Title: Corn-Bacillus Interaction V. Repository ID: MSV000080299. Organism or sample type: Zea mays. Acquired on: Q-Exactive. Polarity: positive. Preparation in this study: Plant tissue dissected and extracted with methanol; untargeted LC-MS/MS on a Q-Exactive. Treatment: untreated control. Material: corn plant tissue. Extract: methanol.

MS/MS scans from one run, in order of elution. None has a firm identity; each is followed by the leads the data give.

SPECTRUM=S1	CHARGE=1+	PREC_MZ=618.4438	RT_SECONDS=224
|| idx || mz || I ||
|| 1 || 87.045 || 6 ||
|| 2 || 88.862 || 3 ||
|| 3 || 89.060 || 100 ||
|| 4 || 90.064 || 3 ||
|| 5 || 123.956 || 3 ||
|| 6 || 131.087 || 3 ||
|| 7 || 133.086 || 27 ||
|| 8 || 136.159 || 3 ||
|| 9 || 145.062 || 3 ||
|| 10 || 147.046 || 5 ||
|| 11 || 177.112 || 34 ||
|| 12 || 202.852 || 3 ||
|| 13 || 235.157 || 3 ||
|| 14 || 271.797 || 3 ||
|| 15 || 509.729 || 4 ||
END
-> Likely formula C29H60O12 ([M+NH4]+, ion C29H64NO12+). Likely class: Organooxygen compounds.
Assigned peaks: m/z 177.112 C8H17O4+ | m/z 133.086 C6H13O3+ | m/z 89.060 C4H9O2+ | m/z 87.045 C4H7O2+
Candidates for C29H60O12 [M+NH4]+, with the chance of each: CC(CO)OCC(C)OCC(C)OCC(C)OCC(C)OCC(C)OCC(C)OCCOCCOCCOCCO (in silico), p=9% | CC(O)COC(C)COC(C)COC(C)COC(C)COC(C)COC(C)COCCOCCOCCOCCO (in silico), p=3% | CCCCCCCOCCOCCOCCOCCOCCOCCOCCOCCOCCOCCOCCO, p=3% | something else, p=85%

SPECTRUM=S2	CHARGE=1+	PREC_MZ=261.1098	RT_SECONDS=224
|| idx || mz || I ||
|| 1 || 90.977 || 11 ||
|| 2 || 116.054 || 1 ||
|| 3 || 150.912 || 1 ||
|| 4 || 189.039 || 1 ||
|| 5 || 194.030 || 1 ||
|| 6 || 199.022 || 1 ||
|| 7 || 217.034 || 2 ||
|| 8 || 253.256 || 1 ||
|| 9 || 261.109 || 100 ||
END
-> Tentative composition C13H18NaO4+. A better scan would help confirm this.

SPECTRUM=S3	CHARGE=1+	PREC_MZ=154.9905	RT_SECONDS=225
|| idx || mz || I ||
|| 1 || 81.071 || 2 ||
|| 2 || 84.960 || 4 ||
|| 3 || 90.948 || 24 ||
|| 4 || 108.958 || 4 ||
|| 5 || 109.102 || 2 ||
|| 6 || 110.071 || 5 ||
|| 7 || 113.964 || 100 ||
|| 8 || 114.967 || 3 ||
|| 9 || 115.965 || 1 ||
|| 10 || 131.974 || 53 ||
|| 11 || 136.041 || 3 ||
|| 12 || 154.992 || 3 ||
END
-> Likely inorganic or metal-containing ion.

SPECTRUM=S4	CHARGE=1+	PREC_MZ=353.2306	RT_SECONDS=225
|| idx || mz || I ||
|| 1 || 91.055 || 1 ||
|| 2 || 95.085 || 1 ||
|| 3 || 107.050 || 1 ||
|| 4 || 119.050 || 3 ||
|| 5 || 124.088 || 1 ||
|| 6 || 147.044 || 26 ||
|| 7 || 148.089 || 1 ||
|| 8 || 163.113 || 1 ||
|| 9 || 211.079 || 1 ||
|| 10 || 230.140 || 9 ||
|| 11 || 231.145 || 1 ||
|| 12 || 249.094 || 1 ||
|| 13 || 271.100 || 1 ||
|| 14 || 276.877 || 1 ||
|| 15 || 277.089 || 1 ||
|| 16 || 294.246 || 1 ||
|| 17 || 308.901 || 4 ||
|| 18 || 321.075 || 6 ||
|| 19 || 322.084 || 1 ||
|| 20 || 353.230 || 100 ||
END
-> Tentative composition C20H33O5+. A better scan would help confirm this.
Assigned peaks: m/z 353.230 C20H33O5+ precursor | m/z 147.044 C9H7O2+ | m/z 107.050 C7H7O+

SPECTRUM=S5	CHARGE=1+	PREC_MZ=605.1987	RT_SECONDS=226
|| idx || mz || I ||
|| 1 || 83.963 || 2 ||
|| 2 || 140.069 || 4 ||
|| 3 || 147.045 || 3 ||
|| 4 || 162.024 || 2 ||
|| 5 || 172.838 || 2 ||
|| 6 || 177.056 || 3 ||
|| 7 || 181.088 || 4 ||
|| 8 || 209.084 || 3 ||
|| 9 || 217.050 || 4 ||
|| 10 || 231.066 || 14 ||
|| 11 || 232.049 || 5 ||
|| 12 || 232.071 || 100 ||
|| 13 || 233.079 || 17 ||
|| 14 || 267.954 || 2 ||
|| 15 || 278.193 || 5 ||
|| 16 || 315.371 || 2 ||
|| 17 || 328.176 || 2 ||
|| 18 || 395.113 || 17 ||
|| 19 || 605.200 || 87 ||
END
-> Likely formula C31H34O11 ([M+Na]+, ion C31H34NaO11+).
Assigned peaks: m/z 605.200 C31H34NaO11+ precursor | m/z 395.113 C22H19O7+ | m/z 233.079 C11H14NaO4+ | m/z 232.071 C11H13NaO4+• | m/z 231.066 C13H11O4+

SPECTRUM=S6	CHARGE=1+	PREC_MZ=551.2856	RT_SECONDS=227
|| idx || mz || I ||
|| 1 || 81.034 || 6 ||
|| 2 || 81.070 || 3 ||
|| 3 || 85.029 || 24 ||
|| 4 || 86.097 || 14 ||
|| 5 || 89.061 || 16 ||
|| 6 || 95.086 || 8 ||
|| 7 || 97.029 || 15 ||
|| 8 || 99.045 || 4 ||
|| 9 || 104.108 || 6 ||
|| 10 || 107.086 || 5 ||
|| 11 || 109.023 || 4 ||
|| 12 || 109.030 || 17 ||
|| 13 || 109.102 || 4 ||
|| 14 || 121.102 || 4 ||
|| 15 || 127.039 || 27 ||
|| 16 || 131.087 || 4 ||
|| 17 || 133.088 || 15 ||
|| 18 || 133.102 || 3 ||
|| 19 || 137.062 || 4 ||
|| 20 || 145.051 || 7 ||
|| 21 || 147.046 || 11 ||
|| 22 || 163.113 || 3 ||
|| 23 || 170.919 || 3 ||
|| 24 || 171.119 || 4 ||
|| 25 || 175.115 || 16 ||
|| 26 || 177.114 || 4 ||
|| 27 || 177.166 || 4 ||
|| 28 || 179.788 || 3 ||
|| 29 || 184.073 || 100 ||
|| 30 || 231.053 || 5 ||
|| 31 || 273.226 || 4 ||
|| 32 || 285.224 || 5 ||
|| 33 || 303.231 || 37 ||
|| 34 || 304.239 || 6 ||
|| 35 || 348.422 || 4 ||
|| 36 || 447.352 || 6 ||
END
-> Fragments with one fitting formula: 104.108 C5H14NO+, 95.086 C7H11+, 86.097 C5H12N+, 85.029 C4H5O2+, 81.034 C5H5O+. No formula scored well. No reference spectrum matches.

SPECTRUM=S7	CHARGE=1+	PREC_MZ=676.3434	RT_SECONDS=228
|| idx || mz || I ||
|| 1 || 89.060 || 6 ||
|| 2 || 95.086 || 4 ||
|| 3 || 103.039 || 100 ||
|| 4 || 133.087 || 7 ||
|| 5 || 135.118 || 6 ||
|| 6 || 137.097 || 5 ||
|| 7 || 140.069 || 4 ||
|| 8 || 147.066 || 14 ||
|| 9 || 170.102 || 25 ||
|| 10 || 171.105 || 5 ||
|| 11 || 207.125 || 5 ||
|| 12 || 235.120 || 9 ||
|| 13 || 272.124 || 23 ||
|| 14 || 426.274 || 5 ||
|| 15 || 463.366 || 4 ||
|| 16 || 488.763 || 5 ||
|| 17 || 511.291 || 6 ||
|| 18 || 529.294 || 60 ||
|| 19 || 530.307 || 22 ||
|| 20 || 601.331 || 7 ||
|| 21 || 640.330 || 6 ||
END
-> Fragments with one fitting formula: 103.039 C4H7O3+, 89.060 C4H9O2+. No formula scored well. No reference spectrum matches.

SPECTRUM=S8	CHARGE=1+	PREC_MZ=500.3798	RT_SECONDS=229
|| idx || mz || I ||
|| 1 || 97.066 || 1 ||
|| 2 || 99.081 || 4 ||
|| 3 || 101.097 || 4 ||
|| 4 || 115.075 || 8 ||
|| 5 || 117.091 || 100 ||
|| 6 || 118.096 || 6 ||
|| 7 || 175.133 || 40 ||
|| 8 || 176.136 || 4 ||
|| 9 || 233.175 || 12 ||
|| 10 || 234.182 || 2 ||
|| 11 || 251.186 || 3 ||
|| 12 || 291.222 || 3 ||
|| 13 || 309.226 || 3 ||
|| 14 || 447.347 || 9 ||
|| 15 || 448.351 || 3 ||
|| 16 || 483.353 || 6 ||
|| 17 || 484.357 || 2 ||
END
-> [M+NH4]+ of C24H50O9, probably PPG (8), CC(O)COC(C)COC(C)COC(C)COC(C)COC(C)COC(C)COC(C)CO. Likely class: Organooxygen compounds.
Assigned peaks: m/z 483.353 C24H51O9+ (loss of NH3) | m/z 233.175 C12H25O4+ | m/z 175.133 C9H19O3+ | m/z 117.091 C6H13O2+ | m/z 115.075 C6H11O2+ | m/z 99.081 C6H11O+
Candidates for C24H50O9 [M+NH4]+, with the chance of each: PPG (8), CC(O)COC(C)COC(C)COC(C)COC(C)COC(C)COC(C)COC(C)CO, p=77% | OCCCOCCCOCCCOCCCOCCCOCCCOCCCOCCCO, p=5% | CC(O)COC(C)COC(C)COC(C)COCC(C)OCC(C)OCC(C)OCC(C)O, p=4% | something else, p=14%

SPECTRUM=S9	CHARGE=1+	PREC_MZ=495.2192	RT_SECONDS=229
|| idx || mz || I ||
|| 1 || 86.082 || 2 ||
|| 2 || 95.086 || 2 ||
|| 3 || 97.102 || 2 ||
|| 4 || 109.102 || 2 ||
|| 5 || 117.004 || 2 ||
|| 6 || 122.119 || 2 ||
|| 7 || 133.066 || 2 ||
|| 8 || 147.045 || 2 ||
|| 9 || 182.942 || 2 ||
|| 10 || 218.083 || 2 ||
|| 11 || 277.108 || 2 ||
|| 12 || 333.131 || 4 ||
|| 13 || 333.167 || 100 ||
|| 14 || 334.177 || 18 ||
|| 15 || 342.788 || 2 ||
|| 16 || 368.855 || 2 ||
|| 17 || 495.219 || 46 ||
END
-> Likely formula C23H36O10 ([M+Na]+, ion C23H36NaO10+).
Assigned peaks: m/z 495.219 C23H36NaO10+ precursor | m/z 333.167 C17H26NaO5+ | m/z 333.131 C16H22NaO6+

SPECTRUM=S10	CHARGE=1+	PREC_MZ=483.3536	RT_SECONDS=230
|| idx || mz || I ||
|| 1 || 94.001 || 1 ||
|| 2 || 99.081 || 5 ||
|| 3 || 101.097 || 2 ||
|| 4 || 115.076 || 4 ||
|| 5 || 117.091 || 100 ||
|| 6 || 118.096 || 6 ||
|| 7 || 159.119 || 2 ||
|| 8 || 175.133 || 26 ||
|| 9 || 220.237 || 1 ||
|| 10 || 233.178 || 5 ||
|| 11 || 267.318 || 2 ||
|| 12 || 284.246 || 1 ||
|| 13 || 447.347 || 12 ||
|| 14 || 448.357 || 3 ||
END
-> [M+H]+ of C24H50O9; best candidate, uncertain: PPG (8), CC(O)COC(C)COC(C)COC(C)COC(C)COC(C)COC(C)COC(C)CO. Likely class: Organooxygen compounds.
Assigned peaks: m/z 175.133 C9H19O3+ | m/z 117.091 C6H13O2+ | m/z 99.081 C6H11O+
Candidates for C24H50O9 [M+H]+, with the chance of each: PPG (8), CC(O)COC(C)COC(C)COC(C)COC(C)COC(C)COC(C)COC(C)CO, p=62% | CC(O)COC(C)COC(C)COC(C)COCC(C)OCC(C)OCC(C)OCC(C)O, p=6% | OCCCOCCCOCCCOCCCOCCCOCCCOCCCOCCCO, p=6% | something else, p=26%

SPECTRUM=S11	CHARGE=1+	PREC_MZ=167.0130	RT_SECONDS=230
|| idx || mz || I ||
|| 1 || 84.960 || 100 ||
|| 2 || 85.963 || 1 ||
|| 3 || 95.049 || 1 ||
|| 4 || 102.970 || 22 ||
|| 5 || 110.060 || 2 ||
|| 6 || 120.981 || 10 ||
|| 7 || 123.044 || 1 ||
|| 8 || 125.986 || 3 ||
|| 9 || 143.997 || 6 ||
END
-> Likely inorganic or metal-containing ion.

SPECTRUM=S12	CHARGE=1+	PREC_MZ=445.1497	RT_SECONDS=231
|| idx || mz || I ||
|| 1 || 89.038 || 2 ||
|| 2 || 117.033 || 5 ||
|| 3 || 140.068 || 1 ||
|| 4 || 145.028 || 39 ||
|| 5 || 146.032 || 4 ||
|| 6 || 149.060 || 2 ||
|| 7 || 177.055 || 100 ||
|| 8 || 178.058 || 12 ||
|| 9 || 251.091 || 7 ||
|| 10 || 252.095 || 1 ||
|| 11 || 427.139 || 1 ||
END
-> [M+H]+ of C23H24O9; best candidate, uncertain: Diferuloyl glycerol, COc1cc(C=CC(=O)OCC(O)COC(=O)C=Cc2ccc(O)c(OC)c2)ccc1O. Likely class: Cinnamic acids and derivatives.
Assigned peaks: m/z 251.091 C13H15O5+ | m/z 177.055 C10H9O3+ | m/z 145.028 C9H5O2+ | m/z 117.033 C8H5O+
Candidates for C23H24O9 [M+H]+, with the chance of each: Diferuloyl glycerol, COc1cc(C=CC(=O)OCC(O)COC(=O)C=Cc2ccc(O)c(OC)c2)ccc1O, p=61% | 1,2-diferuloyl-glycerol, COc1cc(C=CC(=O)OCC(CO)OC(=O)C=Cc2ccc(O)c(OC)c2)ccc1O, p=26% | something else, p=13%

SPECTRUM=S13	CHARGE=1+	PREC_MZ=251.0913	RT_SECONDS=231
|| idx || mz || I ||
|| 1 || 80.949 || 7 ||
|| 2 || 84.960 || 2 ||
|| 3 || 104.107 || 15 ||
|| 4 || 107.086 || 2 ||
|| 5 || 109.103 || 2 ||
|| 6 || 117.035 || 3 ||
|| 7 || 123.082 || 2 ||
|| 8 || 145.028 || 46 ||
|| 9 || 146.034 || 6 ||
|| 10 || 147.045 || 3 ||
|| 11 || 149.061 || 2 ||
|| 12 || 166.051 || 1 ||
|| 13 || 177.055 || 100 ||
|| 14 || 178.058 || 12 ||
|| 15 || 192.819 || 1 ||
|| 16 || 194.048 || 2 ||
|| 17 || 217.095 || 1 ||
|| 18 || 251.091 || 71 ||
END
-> Tentative composition C13H15O5+.
Assigned peaks: m/z 251.091 C13H15O5+ precursor | m/z 177.055 C10H9O3+ (loss of C3H6O2) | m/z 145.028 C9H5O2+
Candidates, with the chance of each: 1-feruloyl-glycerol, COc1cc(C=CC(=O)OCC(O)CO)ccc1O as [M+H-H2O]+, p=10% | COc1cc(C=CC(=O)OCC2CO2)ccc1O as [M+H]+, p=6% | something else, p=84%

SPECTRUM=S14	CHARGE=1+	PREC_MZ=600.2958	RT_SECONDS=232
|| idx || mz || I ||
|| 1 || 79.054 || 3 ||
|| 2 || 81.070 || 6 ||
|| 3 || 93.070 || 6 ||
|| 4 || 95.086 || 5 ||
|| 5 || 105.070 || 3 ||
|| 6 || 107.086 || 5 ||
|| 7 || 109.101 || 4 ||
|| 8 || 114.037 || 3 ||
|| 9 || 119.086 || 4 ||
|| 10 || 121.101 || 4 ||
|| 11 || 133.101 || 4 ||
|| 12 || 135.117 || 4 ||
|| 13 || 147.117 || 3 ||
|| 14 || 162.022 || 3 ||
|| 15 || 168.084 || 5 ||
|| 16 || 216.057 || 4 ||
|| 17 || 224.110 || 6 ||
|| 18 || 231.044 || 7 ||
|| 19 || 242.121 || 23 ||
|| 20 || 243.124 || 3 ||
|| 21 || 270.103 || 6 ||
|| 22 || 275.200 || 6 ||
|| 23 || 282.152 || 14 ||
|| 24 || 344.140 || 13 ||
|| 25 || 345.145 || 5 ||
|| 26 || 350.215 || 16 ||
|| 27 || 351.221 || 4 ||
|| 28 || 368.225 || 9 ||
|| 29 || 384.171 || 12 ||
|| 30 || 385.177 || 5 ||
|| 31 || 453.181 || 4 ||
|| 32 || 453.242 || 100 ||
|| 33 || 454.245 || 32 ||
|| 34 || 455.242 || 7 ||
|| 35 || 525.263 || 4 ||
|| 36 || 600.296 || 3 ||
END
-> Tentative composition C28H46N3O9S+. A better scan would help confirm this.
Assigned peaks: m/z 600.296 C28H46N3O9S+ precursor | m/z 525.263 C26H41N2O7S+ (loss of C2H5NO2) | m/z 453.242 C23H37N2O5S+ | m/z 384.171 C18H28N2O5S+• | m/z 368.225 C20H34NO3S+ | m/z 350.215 C20H32NO2S+ | m/z 344.140 C15H24N2O5S+• | m/z 282.152 C15H24NO2S+ | m/z 275.200 C18H27O2+ | m/z 270.103 C18H12N3+ | m/z 242.121 C12H20NO2S+ | m/z 224.110 C12H18NOS+ | m/z 168.084 C9H14NS+ | m/z 133.101 C10H13+ | m/z 107.086 C8H11+ | m/z 95.086 C7H11+ | m/z 93.070 C7H9+ | m/z 81.070 C6H9+

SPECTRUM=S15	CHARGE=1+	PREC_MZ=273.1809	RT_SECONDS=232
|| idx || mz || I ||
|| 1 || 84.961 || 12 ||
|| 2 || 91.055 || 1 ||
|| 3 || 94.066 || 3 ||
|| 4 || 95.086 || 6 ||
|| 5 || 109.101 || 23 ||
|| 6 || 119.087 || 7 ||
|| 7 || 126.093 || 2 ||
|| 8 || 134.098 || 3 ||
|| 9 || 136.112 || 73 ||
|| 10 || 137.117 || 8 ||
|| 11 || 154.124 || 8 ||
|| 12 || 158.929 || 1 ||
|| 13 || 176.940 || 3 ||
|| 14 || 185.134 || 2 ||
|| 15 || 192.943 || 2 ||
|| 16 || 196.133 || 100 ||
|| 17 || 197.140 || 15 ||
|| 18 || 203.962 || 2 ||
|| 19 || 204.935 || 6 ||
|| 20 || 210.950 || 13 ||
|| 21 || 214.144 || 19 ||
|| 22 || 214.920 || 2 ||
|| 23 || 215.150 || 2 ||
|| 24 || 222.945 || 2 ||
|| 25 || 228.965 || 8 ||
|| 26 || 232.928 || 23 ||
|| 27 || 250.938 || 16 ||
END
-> Likely formula C13H21NO4 ([M+NH4]+, ion C13H25N2O4+).
Assigned peaks: m/z 214.144 C11H20NO3+ (loss of C2H5NO) | m/z 196.133 C11H18NO2+ (loss of C2H7NO2) | m/z 136.112 C9H14N+ | m/z 109.101 C8H13+ | m/z 95.086 C7H11+

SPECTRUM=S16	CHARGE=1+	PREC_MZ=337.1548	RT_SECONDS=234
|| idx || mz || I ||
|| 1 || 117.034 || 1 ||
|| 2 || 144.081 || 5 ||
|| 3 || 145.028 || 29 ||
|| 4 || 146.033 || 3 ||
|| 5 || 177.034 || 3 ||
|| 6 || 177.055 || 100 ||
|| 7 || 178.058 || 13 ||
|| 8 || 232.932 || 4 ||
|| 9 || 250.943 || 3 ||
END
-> [M+H]+ of C20H20N2O3, probably COc1cc(C=CC(=O)NCCc2c[nH]c3ccccc23)ccc1O.
Assigned peaks: m/z 177.055 C10H9O3+ feruloyl acylium | m/z 145.028 C9H5O2+ | m/z 144.081 C10H10N+
Candidates for C20H20N2O3 [M+H]+, with the chance of each: COc1cc(C=CC(=O)NCCc2c[nH]c3ccccc23)ccc1O, p=76% | something else, p=24%
